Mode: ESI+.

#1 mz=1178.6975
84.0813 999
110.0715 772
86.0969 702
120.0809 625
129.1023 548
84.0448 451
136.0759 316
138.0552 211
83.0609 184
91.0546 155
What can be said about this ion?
By mass alone: 138.0552 C7H8NO2+, 136.0759 C8H10NO+, 120.0809 C8H10N+, 110.0715 C5H8N3+, 91.0546 C7H7+, 86.0969 C5H12N+, 84.0813 C5H10N+, 84.0448 C4H6NO+, 83.0609 C4H7N2+. Commonly read as 136.0759 (tyrosine immonium), 120.0809 (phenylalanine immonium), 110.0715 (histidine immonium), though other structures fit. Formula: undetermined. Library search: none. tR 373 s.

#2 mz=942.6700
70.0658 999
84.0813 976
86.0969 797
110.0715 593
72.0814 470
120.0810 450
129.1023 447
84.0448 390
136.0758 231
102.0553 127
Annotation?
By mass alone: 136.0758 C8H10NO+, 120.0810 C8H10N+, 110.0715 C5H8N3+, 102.0553 C4H8NO2+, 86.0969 C5H12N+, 84.0813 C5H10N+, 84.0448 C4H6NO+, 72.0814 C4H10N+, 70.0658 C4H8N+. Commonly read as 136.0758 (tyrosine immonium), 120.0810 (phenylalanine immonium), 110.0715 (histidine immonium), though other structures fit. Formula: undetermined. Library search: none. tR 370 s.

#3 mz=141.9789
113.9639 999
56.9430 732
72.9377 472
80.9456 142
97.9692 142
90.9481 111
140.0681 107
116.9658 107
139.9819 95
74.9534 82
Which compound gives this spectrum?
Reads as inorganic or metal-containing ion. tR 450 s.

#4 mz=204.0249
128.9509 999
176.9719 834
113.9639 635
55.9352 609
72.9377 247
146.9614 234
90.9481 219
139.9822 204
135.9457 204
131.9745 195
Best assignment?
Reads as inorganic or metal-containing ion. tR 383 s.

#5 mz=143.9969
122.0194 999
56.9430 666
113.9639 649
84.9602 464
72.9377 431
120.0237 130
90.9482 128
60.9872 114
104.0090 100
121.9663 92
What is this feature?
Reads as inorganic or metal-containing ion. tR 450 s.

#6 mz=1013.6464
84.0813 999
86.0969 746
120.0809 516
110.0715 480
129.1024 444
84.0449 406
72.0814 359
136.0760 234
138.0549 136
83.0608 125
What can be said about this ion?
By mass alone: 136.0760 C8H10NO+, 129.1024 C6H13N2O+, 120.0809 C8H10N+, 110.0715 C5H8N3+, 86.0969 C5H12N+, 84.0813 C5H10N+, 84.0449 C4H6NO+, 83.0608 C4H7N2+, 72.0814 C4H10N+. Commonly read as 136.0760 (tyrosine immonium), 120.0809 (phenylalanine immonium), 110.0715 (histidine immonium), though other structures fit. Formula: undetermined. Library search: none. tR 370 s.

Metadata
Source: Mus musculus
Instrument: Q Exactive
Study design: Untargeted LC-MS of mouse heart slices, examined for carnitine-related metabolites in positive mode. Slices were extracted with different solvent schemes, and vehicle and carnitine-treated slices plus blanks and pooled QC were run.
Extract: methanol-water (1:1)
Material: heart slices
Latitude and longitude as deposited: 35.19 N, 97.44 W
Method: C8 column, positive mode, Q Exactive
Title: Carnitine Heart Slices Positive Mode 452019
